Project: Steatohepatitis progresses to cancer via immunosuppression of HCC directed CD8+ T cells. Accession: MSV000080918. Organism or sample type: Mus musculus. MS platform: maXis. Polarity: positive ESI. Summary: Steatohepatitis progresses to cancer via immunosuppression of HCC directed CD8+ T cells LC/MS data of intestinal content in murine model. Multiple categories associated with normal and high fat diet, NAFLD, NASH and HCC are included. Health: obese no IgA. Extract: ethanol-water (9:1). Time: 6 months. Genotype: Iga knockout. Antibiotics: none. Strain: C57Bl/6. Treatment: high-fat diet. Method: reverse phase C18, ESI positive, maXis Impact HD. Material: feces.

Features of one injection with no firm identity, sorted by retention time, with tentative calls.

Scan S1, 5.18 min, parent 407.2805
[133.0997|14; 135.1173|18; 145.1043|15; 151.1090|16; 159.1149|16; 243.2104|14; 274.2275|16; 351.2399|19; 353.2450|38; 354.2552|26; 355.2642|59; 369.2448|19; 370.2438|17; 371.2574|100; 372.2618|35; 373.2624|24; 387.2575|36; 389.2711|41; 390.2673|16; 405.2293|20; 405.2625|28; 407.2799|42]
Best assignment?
C24H39O5+; most likely C24H38O5 as [M+H]+. No structure assigned.

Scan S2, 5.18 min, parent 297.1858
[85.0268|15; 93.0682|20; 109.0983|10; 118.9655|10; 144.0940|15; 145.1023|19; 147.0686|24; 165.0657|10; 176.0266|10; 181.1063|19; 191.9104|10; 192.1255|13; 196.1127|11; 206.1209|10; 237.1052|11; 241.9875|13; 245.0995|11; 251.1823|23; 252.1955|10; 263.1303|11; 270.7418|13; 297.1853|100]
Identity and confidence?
Tentative composition C20H25O2+. A better scan would help confirm this. Some main peaks are unassigned, so the spectrum may be mixed.

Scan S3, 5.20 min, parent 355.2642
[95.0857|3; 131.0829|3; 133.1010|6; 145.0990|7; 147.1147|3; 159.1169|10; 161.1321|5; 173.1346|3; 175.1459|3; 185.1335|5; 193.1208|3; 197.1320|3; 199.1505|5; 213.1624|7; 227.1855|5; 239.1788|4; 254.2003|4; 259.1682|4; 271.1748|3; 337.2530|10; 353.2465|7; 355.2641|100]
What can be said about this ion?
Ion formula C24H35O2+; adduct and structure open.

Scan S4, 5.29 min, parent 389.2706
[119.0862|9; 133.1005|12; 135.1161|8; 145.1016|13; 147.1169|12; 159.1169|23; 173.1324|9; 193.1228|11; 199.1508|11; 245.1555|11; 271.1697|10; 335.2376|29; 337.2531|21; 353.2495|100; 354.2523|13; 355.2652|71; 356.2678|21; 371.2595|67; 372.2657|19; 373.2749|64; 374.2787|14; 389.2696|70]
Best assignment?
Ion formula C24H37O4+; adduct and structure open.

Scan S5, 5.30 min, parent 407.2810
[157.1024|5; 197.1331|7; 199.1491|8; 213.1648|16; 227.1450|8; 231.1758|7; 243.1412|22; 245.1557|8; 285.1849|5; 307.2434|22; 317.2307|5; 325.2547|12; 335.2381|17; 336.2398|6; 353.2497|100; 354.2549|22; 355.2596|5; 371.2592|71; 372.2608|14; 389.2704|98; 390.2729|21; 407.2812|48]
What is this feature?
[M+H]+ of C24H38O5; best candidate, uncertain: 3-alpha-7-beta-12-keto, CC(CCC(=O)O)C1CCC2C3C(O)CC4CC(O)CCC4(C)C3CC(=O)C12C. Class: Steroids and steroid derivatives. Estimated probability 0.57.
Peak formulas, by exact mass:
  407.2812 C24H39O5+ precursor
  389.2704 C24H37O4+ (loss of H2O)
  371.2592 C24H35O3+ (loss of 2 H2O)
  335.2381 C24H31O+ (loss of H8O4)
  317.2307 C17H33O5+ (loss of C7H6)
  307.2434 C23H31+
  213.1648 C16H21+
  199.1491 C15H19+
  197.1331 C15H17+
Possible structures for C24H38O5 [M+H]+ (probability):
  3-alpha-7-beta-12-keto, CC(CCC(=O)O)C1CCC2C3C(O)CC4CC(O)CCC4(C)C3CC(=O)C12C: 0.57
  3alpha,12beta-Dihydroxy-11-oxo-5beta-cholan-24-oic Acid, CC(CCC(=O)O)C1CCC2C3CCC4CC(O)CCC4(C)C3C(=O)C(O)C12C: 0.05
  CC(CCC(=O)O)C1CC(=O)C2C3CCC4CC(O)CCC4(C)C3CC(O)C12C: 0.04
  none of these: 0.34

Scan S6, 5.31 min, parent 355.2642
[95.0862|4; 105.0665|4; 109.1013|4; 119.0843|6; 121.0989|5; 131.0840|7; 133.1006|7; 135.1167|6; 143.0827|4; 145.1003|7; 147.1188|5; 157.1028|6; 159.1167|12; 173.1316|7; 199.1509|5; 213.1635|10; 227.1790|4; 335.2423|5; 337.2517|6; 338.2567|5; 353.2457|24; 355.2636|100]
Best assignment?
Ion formula C24H35O2+; adduct and structure open.

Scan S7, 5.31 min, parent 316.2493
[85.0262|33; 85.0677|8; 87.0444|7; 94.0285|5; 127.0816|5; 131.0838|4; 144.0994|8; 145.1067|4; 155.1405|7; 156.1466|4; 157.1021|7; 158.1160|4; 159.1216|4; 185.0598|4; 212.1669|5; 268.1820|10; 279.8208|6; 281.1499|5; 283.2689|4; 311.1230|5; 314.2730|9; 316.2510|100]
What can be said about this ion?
Small ions: 87.0444 C4H7O2+.

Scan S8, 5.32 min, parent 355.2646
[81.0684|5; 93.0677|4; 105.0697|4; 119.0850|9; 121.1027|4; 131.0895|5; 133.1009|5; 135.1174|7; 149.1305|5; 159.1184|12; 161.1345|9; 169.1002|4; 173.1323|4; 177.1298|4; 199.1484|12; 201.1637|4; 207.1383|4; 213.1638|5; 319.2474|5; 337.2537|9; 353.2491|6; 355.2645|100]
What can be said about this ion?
Ion formula C24H35O2+; adduct and structure open.
